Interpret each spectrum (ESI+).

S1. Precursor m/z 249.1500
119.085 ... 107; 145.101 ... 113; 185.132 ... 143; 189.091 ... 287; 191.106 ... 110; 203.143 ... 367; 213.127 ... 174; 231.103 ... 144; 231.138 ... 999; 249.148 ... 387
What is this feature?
Small ions: 119.085 C9H11+. tR 479 s.

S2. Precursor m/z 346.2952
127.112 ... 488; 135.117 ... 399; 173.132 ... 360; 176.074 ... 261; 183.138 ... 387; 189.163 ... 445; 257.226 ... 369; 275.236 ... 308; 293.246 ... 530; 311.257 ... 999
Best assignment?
Mass differences fit H2O + NH3 to 311.257. Ranked ion formulas (unconfirmed): C19H40NO4+ (87% of fragment height). If right, neutral C19H36O4, [M+NH4]+. If C19H40NO4+: assigned ions: 311.257 C19H35O3+, 293.246 C19H33O2+, 275.236 C19H31O+, 257.226 C19H29+, 189.163 C14H21+, 183.138 C11H19O2+, 173.132 C13H17+, 135.117 C10H15+, 127.112 C8H15O+. tR 484 s.

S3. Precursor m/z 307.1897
95.085 ... 294 C7H11+; 107.085 ... 240 C8H11+; 109.101 ... 216 C8H13+ (C10H14O4 lost); 121.101 ... 218; 134.096 ... 999; 243.174 ... 249 C17H23O+ (CH2O2 + H2O lost); 248.172 ... 227; 271.169 ... 264 C18H23O2+ (2 H2O lost); 289.179 ... 447 C18H25O3+ (H2O lost); 307.190 ... 596 C18H27O4+ precursor
Which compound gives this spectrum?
Composition C18H27O4+; not identified further. Estimated probability 0.99. tR 486 s.

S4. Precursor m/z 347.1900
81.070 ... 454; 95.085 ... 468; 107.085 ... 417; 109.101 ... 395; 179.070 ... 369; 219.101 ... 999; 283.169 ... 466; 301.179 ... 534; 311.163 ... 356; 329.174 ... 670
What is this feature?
Small ions: 109.101 C8H13+, 107.085 C8H11+, 95.085 C7H11+, 81.070 C6H9+. tR 486 s.

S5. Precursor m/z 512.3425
97.065 ... 39; 103.075 ... 160 C5H11O2+; 115.075 ... 140 C6H11O2+; 117.091 ... 48 C6H13O2+; 131.070 ... 999 C6H11O3+; 189.112 ... 55 C9H17O4+; 447.347 ... 21; 512.349 ... 22
Identity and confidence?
Ion formula probably C24H50NO10+. Estimated probability 0.59. tR 489 s.

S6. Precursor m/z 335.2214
95.085 ... 539 C7H11+; 107.085 ... 608 C8H11+; 135.080 ... 496 C9H11O+; 145.101 ... 460; 299.200 ... 589 C20H27O2+ (2 H2O lost); 300.169 ... 714; 317.173 ... 539; 317.210 ... 735 C20H29O3+ (H2O lost); 318.180 ... 999; 335.221 ... 718 C20H31O4+ precursor
Annotation?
Composition C20H31O4+; not identified further. Estimated probability 1.00. tR 491 s.

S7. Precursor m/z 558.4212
99.080 ... 61 C6H11O+; 101.096 ... 60 C6H13O+; 115.075 ... 182 C6H11O2+; 117.091 ... 999 C6H13O2+; 175.133 ... 458 C9H19O3+; 184.073 ... 71; 233.174 ... 176 C12H25O4+; 291.216 ... 38; 447.347 ... 52; 541.395 ... 44 C27H57O10+ (NH3 lost)
Which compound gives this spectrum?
[M+NH4]+ of C27H56O10; best candidate, uncertain: PPG (9), CC(O)COC(C)COC(C)COC(C)COC(C)COC(C)COC(C)COC(C)COC(C)CO. Class: Organooxygen compounds. Estimated probability 0.66. tR 494 s.
Chance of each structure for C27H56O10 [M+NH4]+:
- 0.66 PPG (9), CC(O)COC(C)COC(C)COC(C)COC(C)COC(C)COC(C)COC(C)COC(C)CO
- 0.34 not listed

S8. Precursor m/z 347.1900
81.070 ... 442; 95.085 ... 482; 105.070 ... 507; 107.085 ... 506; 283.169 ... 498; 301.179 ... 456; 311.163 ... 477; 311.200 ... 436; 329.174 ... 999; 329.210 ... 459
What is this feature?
Probably not a sample metabolite as such: calcium adduct ion, CaC16H34NO2Cl+. Estimated probability 0.64. tR 495 s.
